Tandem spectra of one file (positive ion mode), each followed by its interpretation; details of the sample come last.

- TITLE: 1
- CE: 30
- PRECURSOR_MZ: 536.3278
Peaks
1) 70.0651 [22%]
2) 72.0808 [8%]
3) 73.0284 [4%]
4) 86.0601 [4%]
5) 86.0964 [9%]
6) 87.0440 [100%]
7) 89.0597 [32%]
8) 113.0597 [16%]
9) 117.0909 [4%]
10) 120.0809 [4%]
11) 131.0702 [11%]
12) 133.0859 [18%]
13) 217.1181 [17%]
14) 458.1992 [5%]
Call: Tentative composition C22H50NO13+. Estimated probability 0.84. Elutes at 210 s.
Peak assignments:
133.0859 = C6H13O3+
131.0702 = C6H11O3+
113.0597 = C6H9O2+
89.0597 = C4H9O2+
87.0440 = C4H7O2+
73.0284 = C3H5O2+

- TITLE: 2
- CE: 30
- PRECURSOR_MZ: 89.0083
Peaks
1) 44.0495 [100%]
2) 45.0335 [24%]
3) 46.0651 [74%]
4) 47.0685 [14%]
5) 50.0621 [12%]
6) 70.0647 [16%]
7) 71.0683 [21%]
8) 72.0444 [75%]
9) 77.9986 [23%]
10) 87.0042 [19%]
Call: Not annotated. The spectrum may be mixed. Elutes at 265 s.

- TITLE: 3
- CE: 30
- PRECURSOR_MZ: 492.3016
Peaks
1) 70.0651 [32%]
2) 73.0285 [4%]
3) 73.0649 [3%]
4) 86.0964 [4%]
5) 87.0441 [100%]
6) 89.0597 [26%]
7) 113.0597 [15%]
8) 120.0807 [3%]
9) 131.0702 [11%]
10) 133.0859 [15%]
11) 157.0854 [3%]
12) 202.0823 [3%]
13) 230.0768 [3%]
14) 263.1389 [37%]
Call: Tentative composition C20H46NO12+. Estimated probability 0.63. Elutes at 207 s.
Peak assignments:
133.0859 = C6H13O3+
131.0702 = C6H11O3+
113.0597 = C6H9O2+
89.0597 = C4H9O2+
87.0441 = C4H7O2+

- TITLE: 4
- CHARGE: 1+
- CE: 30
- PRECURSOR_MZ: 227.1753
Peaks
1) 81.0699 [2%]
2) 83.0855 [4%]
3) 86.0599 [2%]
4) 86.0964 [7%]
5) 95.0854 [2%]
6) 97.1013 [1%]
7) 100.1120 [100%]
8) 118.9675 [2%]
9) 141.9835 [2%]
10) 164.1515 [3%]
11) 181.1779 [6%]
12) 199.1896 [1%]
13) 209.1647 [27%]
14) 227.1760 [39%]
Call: [M+H]+ of C12H22N2O2; best candidate, uncertain: 1,8-diazacyclotetradecane-2,7-dione, O=C1CCCCC(=O)NCCCCCCN1. Estimated probability 0.51. Elutes at 267 s.
Peak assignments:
227.1760 = C12H23N2O2+ (precursor)
209.1647 = C12H21N2O+ (loss of H2O)
100.1120 = C6H14N+
86.0964 = C5H12N+
83.0855 = C6H11+
Ranked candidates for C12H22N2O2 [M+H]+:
1,8-diazacyclotetradecane-2,7-dione, O=C1CCCCC(=O)NCCCCCCN1 0.51
other 0.49

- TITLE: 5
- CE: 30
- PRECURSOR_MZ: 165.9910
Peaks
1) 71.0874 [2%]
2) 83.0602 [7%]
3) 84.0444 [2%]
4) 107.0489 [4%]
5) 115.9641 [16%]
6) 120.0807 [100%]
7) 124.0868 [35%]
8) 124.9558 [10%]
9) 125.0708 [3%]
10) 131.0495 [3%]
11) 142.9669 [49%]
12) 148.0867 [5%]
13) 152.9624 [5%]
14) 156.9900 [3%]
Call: Unknown. The spectrum may be mixed. Elutes at 294 s.

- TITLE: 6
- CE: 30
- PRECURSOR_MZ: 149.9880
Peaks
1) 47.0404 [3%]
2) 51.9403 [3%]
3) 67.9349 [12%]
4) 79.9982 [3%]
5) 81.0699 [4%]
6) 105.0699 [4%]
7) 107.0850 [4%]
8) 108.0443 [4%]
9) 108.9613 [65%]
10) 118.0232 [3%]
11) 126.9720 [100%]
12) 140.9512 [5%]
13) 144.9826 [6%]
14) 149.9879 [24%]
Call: Likely inorganic or metal-containing ion. Estimated probability 0.80. Elutes at 272 s.

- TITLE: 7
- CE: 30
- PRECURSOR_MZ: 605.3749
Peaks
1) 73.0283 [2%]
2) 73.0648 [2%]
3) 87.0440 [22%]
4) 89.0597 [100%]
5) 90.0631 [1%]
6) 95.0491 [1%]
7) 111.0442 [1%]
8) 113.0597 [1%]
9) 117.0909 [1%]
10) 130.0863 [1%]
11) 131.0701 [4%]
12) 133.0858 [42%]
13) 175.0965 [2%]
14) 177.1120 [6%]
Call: Likely formula C27H56O14 ([M+H]+, ion C27H57O14+). Likely class: Organooxygen compounds. Estimated probability 0.78. Elutes at 225 s.
Peak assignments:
177.1120 = C8H17O4+
133.0858 = C6H13O3+
131.0701 = C6H11O3+
89.0597 = C4H9O2+
87.0440 = C4H7O2+
Ranked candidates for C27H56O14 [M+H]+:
COCCOCCOCCOCCOCCOCCOCCOCCOCCOCCOCCOCCOCCO 0.22
OCCOCCOCCOCCOCCOCCOCCCOCCOCCOCCOCCOCCOCCO (in silico) 0.06
CC(COCCOCCOCCOCCOCCOCCO)OCCOCCOCCOCCOCCOCCO (in silico) 0.05
other 0.67

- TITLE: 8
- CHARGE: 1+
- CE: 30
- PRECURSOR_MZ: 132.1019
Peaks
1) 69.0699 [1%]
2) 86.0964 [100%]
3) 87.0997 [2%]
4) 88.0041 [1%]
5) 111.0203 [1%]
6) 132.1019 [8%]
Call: Tentatively Leucine, CC(C)CC(N)C(=O)O or a related isomer (C6H13NO2, [M+H]+). Likely class: Carboxylic acids and derivatives. Estimated probability 0.60. Elutes at 210 s.
Peak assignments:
132.1019 = C6H14NO2+ (precursor)
86.0964 = C5H12N+ (loss of CH2O2)
Ranked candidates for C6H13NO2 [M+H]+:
Leucine, CC(C)CC(N)C(=O)O 0.60
Isoleucine, CCC(C)C(N)C(=O)O 0.09
other 0.31

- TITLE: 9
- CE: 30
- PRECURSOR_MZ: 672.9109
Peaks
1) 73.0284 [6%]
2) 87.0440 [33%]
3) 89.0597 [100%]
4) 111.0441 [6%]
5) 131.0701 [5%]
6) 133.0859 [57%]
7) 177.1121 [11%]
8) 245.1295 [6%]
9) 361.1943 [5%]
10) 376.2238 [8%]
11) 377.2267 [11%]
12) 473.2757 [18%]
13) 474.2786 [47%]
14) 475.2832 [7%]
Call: Small ions: 133.0859 C6H13O3+, 131.0701 C6H11O3+, 111.0441 C6H7O2+, 89.0597 C4H9O2+, 87.0440 C4H7O2+, 73.0284 C3H5O2+. The spectrum may be mixed. Elutes at 238 s.

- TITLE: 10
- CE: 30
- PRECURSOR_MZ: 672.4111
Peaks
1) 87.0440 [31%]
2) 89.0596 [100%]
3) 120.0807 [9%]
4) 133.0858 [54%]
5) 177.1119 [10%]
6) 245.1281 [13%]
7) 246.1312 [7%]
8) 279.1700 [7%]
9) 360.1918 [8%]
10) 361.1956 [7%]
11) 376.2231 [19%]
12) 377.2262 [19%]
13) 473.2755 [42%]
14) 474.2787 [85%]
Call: Small ions: 133.0858 C6H13O3+, 120.0807 C8H10N+, 89.0596 C4H9O2+, 87.0440 C4H7O2+. Elutes at 237 s.

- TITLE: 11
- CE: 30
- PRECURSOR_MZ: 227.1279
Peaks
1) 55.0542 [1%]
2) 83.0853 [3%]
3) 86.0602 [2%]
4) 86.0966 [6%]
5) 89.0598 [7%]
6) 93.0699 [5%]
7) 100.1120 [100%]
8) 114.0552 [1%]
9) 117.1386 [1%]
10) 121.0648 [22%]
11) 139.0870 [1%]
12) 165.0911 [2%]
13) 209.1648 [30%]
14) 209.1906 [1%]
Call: The ion is C12H19O4+. Another ion of the same compound would help confirm this. Much of the strong signal is not assigned to this ion. The spectrum may be mixed. Elutes at 255 s.

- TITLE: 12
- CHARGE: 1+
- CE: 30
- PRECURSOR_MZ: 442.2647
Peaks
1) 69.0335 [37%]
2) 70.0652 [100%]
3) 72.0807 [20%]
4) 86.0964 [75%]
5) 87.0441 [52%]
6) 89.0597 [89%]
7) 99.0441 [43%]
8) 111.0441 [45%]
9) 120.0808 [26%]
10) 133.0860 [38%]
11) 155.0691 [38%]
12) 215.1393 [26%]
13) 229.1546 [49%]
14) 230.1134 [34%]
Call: Likely formula C20H35N5O6 ([M+H]+, ion C20H36N5O6+). A better scan would help confirm this. Estimated probability 0.76. Elutes at 211 s.
Peak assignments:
230.1134 = C9H16N3O4+
229.1546 = C11H21N2O3+
215.1393 = C10H19N2O3+
155.0691 = C6H9N3O2+•
133.0860 = C6H13O3+
120.0808 = C8H10N+
111.0441 = C6H7O2+
99.0441 = C5H7O2+
89.0597 = C4H9O2+
87.0441 = C4H7O2+
86.0964 = C5H12N+
72.0807 = C4H10N+
70.0652 = C4H8N+
69.0335 = C4H5O+
Ranked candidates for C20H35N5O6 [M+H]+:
CCC(C)C(NC(=O)C1CCCN1C(=O)C(NC(=O)C(N)CC(N)=O)C(C)C)C(=O)O (in silico) 0.07
CC(C)CC(NC(=O)C1CCCN1C(=O)C(NC(=O)C(N)CC(N)=O)C(C)C)C(=O)O (in silico) 0.04
other 0.89

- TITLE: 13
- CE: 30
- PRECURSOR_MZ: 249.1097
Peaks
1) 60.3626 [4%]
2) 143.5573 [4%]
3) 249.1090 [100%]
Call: The ion is C12H18NaO4+. Another ion of the same compound would help confirm this. Elutes at 256 s.

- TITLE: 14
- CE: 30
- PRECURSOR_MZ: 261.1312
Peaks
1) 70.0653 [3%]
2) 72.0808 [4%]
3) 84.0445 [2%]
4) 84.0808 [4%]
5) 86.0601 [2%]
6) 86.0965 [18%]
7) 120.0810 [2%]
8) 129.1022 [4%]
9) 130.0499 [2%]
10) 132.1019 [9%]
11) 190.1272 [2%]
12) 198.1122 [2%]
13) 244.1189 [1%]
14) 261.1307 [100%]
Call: Small ions: 132.1019 C6H14NO2+, 129.1022 C6H13N2O+, 120.0810 C8H10N+, 86.0965 C5H12N+, 86.0601 C4H8NO+, 84.0808 C5H10N+, 84.0445 C4H6NO+, 72.0808 C4H10N+, 70.0653 C4H8N+. Elutes at 187 s.

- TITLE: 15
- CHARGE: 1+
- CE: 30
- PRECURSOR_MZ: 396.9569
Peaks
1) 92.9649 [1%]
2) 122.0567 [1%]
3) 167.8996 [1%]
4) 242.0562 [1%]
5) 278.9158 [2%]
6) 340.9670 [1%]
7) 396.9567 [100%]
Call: Likely inorganic or metal-containing ion. Estimated probability 0.65. Elutes at 287 s.

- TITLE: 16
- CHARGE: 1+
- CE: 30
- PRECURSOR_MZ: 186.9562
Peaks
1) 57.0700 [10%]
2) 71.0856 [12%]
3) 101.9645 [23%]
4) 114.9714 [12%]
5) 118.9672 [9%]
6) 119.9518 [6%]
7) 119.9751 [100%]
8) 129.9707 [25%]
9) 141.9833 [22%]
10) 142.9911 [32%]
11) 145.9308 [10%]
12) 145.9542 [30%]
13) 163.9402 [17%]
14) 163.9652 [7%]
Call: Likely inorganic or metal-containing ion. Estimated probability 0.80. The spectrum may be mixed. Elutes at 280 s.

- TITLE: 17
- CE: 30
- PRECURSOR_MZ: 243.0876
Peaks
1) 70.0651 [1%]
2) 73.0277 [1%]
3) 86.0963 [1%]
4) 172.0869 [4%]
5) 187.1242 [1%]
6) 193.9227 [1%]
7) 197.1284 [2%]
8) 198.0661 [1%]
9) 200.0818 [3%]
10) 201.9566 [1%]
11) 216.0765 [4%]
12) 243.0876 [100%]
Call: Likely lumichrome, Cc1cc2nc3[nH]c(=O)[nH]c(=O)c3nc2cc1C (C12H10N4O2, [M+H]+). Likely class: Pteridines and derivatives. Estimated probability 0.89. Elutes at 239 s.
Peak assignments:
243.0876 = C12H11N4O2+ (precursor)
216.0765 = C11H10N3O2+ (loss of HCN)
200.0818 = C11H10N3O+ (loss of HNCO)
198.0661 = C11H8N3O+ (loss of CH3NO)
172.0869 = C10H10N3+ (loss of C2HNO2)
73.0277 = C3H5O2+
Ranked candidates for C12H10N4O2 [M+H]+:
lumichrome, Cc1cc2nc3[nH]c(=O)[nH]c(=O)c3nc2cc1C 0.89
other 0.11

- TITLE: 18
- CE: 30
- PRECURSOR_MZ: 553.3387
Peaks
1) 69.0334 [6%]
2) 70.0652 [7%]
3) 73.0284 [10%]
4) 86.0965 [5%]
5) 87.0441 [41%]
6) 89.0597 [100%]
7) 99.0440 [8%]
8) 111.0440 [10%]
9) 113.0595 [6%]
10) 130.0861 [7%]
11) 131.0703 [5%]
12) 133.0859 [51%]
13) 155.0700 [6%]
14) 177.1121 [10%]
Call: Small ions: 155.0700 C8H11O3+, 133.0859 C6H13O3+, 131.0703 C6H11O3+, 130.0861 C6H12NO2+, 113.0595 C6H9O2+, 111.0440 C6H7O2+, 99.0440 C5H7O2+, 89.0597 C4H9O2+, 87.0441 C4H7O2+, 86.0965 C5H12N+, 73.0284 C3H5O2+, 70.0652 C4H8N+, 69.0334 C4H5O+. Elutes at 242 s.

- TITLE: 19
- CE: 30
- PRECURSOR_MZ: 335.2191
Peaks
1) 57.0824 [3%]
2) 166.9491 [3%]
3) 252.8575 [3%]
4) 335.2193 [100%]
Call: The ion is C18H32NaO4+. Another ion of the same compound would help confirm this. Elutes at 305 s.

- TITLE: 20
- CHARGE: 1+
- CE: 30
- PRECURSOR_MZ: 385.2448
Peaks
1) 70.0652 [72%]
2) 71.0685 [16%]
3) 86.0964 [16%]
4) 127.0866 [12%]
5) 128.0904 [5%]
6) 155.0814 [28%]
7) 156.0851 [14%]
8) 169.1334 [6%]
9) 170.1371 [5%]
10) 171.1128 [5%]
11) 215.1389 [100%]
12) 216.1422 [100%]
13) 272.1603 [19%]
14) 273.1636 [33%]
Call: Likely formula C18H32N4O5 ([M+H]+, ion C18H33N4O5+). Likely class: Polypeptides. Estimated probability 1.00. Elutes at 204 s.
Peak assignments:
272.1603 = C12H22N3O4+
215.1389 = C10H19N2O3+
171.1128 = C8H15N2O2+
169.1334 = C9H17N2O+
155.0814 = C7H11N2O2+
127.0866 = C6H11N2O+
86.0964 = C5H12N+
70.0652 = C4H8N+
Ranked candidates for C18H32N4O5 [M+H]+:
CC(C)CC(N)C(=O)NCC(=O)N1CCCC1C(=O)NC(C(=O)O)C(C)C (in silico) 0.06
CCC(C)C(N)C(=O)NCC(=O)N1CCCC1C(=O)NC(C(=O)O)C(C)C (in silico) 0.04
other 0.90

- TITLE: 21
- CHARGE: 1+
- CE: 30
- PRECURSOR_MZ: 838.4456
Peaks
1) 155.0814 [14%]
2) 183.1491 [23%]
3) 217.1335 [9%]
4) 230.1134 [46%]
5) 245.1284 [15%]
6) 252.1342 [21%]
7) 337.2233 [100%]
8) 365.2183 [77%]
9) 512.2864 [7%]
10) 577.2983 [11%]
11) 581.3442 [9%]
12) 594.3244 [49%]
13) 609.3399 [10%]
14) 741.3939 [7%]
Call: Tentatively CCC(C)C(NC(=O)C1CCCN1C(=O)CNC(=O)C1CCCN1C(=O)C(Cc1ccccc1)NC(=O)C1CCCN1)C(=O)N1CCCC1C(=O)NC(CC(N)=O)C(=O)O or a related isomer (C41H59N9O10, [M+H]+). Likely class: Peptidomimetics. Estimated probability 0.51. Elutes at 217 s.
Peak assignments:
741.3939 = C36H53N8O9+ (loss of C5H7NO)
609.3399 = C32H45N6O6+
594.3244 = C27H44N7O8+
577.2983 = C27H41N6O8+
365.2183 = C18H29N4O4+
337.2233 = C17H29N4O3+
252.1342 = C12H18N3O3+
245.1284 = C14H17N2O2+
230.1134 = C9H16N3O4+
217.1335 = C13H17N2O+
183.1491 = C10H19N2O+
155.0814 = C7H11N2O2+
Ranked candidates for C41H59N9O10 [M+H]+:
CCC(C)C(NC(=O)C1CCCN1C(=O)CNC(=O)C1CCCN1C(=O)C(Cc1ccccc1)NC(=O)C1CCCN1)C(=O)N1CCCC1C(=O)NC(CC(N)=O)C(=O)O 0.51
CC(C)CC(NC(=O)C1CCCN1C(=O)CNC(=O)C1CCCN1C(=O)C(Cc1ccccc1)NC(=O)C1CCCN1)C(=O)N1CCCC1C(=O)NC(CC(N)=O)C(=O)O (in silico) 0.05
other 0.44

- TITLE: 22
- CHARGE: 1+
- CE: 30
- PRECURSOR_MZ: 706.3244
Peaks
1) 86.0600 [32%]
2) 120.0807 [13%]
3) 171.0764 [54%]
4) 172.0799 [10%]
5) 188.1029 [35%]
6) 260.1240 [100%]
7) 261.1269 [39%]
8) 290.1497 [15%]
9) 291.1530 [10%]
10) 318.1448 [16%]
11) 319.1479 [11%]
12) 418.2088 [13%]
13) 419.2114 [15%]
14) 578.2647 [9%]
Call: Likely formula C31H44N8O11 ([M+H]+, ion C31H45N8O11+). The selected precursor is its M+1 isotope peak. Estimated probability 0.85. Elutes at 198 s.

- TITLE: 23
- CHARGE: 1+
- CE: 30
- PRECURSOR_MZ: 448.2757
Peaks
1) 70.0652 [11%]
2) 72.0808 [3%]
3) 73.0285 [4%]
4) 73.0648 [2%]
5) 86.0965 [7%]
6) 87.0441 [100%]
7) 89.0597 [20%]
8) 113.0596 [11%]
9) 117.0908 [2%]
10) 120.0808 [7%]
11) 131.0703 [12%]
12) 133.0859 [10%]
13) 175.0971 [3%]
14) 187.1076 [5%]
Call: Tentative composition C18H42NO11+. Estimated probability 0.66. Elutes at 204 s.
Peak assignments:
133.0859 = C6H13O3+
131.0703 = C6H11O3+
113.0596 = C6H9O2+
89.0597 = C4H9O2+
87.0441 = C4H7O2+
73.0285 = C3H5O2+

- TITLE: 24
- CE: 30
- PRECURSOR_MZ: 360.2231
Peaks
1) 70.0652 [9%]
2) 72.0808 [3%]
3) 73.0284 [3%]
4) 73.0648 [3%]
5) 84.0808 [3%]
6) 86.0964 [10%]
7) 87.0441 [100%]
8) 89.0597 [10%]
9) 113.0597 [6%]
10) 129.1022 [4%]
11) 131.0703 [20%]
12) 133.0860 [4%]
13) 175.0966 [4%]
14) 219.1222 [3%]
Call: Tentative composition C15H30N5O5+. Another ion of the same compound would help confirm this. Estimated probability 0.74. Elutes at 195 s.
Peak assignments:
175.0966 = C8H15O4+
131.0703 = C6H11O3+
129.1022 = C6H13N2O+
113.0597 = C6H9O2+
89.0597 = C4H9O2+
87.0441 = C4H7O2+
86.0964 = C5H12N+
70.0652 = C4H8N+

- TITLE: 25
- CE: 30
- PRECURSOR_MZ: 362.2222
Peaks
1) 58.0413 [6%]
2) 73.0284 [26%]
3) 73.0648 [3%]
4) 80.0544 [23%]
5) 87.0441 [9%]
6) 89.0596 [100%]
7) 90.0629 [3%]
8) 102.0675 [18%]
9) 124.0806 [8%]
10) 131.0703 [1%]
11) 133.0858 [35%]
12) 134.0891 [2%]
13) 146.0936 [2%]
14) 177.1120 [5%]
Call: Likely multiply charged ion. Another ion of the same compound would help confirm this. Estimated probability 0.90. Elutes at 223 s.

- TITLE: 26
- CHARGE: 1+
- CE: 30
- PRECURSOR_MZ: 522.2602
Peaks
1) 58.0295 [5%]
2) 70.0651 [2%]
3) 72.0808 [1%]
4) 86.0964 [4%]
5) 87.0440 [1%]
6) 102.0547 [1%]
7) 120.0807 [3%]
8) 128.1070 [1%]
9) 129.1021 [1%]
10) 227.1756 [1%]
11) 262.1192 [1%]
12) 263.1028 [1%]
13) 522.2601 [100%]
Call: Small ions: 129.1021 C6H13N2O+, 128.1070 C7H14NO+, 120.0807 C8H10N+, 102.0547 C4H8NO2+, 87.0440 C4H7O2+, 86.0964 C5H12N+, 72.0808 C4H10N+, 70.0651 C4H8N+. Elutes at 210 s.

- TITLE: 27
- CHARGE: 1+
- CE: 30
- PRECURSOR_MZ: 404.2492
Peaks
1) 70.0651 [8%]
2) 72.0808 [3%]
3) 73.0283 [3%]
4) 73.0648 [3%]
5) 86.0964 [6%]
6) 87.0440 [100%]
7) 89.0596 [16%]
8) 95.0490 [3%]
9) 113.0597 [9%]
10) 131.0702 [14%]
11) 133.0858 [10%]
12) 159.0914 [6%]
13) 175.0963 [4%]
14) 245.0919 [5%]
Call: Small ions: 159.0914 C10H11N2+, 133.0858 C6H13O3+, 131.0702 C6H11O3+, 113.0597 C6H9O2+, 89.0596 C4H9O2+, 87.0440 C4H7O2+, 86.0964 C5H12N+, 70.0651 C4H8N+. Elutes at 200 s.

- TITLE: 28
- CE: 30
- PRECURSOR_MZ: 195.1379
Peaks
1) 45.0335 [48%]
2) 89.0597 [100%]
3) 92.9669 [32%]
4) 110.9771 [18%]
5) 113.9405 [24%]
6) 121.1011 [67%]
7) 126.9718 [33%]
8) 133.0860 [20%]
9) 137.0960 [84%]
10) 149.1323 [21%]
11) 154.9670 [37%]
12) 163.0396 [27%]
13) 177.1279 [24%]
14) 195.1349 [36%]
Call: Likely formula C12H18O2 ([M+H]+, ion C12H19O2+). Estimated probability 0.85. The spectrum may be mixed. Elutes at 276 s.
Peak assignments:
177.1279 = C12H17O+ (loss of H2O)
149.1323 = C11H17+ (loss of CH2O2)
137.0960 = C9H13O+ (loss of C3H6O)
121.1011 = C9H13+ (loss of C3H6O2)
45.0335 = C2H5O+

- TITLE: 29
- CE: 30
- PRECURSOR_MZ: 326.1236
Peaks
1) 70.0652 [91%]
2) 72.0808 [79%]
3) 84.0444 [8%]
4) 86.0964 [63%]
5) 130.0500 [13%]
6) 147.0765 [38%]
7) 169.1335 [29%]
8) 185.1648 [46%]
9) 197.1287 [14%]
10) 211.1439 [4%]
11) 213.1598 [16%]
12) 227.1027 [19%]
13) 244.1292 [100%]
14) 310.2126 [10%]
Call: The ion is C15H20NO7+. Another ion of the same compound would help confirm this. The spectrum may be mixed. Elutes at 208 s.

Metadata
Sample origin: Lacticaseibacillus casei
MS platform: Thermo Orbitrap Exploris 120
Genotype: evolved strain
Method: positive ion mode, reversed phase
Dose: 1.5 mM
Medium: MRS
Treatment: hydrogen peroxide oxidative stress
Material: bacterial cells
Time: 2 hours
Dataset: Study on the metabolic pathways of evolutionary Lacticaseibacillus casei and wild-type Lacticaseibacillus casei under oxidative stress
